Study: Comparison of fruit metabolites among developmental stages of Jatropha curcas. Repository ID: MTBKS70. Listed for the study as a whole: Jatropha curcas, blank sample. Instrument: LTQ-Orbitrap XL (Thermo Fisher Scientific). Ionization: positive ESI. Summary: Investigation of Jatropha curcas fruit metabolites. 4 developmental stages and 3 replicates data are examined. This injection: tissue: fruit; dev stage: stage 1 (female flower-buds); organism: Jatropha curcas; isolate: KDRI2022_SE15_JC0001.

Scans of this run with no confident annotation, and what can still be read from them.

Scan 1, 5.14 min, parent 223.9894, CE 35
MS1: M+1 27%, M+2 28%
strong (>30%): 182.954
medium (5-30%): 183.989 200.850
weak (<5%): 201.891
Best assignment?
Likely inorganic or metal-containing ion. Confidence 0.80.

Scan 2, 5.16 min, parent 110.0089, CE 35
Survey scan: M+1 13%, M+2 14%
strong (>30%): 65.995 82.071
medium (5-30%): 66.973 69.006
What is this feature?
Likely inorganic or metal-containing ion. This scan alone may not settle the call. Confidence 0.78.

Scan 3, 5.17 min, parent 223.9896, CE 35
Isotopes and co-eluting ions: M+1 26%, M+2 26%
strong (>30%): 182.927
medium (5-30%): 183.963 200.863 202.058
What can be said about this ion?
Likely inorganic or metal-containing ion. Confidence 0.65.

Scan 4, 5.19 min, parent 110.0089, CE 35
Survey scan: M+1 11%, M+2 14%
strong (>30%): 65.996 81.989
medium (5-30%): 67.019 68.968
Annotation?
Likely inorganic or metal-containing ion. This scan alone may not settle the call. Confidence 0.78.

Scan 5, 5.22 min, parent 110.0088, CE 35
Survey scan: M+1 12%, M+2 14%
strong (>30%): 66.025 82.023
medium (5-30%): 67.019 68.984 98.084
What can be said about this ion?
Likely inorganic or metal-containing ion. This scan alone may not settle the call. Confidence 0.78.

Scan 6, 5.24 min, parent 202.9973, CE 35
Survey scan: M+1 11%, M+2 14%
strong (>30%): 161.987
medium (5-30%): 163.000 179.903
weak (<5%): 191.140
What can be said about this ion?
Likely inorganic or metal-containing ion. Confidence 0.65.

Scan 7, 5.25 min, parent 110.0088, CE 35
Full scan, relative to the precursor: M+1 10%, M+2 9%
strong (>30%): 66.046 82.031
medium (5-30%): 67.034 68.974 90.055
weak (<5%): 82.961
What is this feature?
Likely inorganic or metal-containing ion. This scan alone may not settle the call. Confidence 0.78.

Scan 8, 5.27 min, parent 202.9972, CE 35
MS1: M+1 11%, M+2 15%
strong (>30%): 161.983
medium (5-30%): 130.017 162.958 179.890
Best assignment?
Likely inorganic or metal-containing ion. Confidence 0.65.
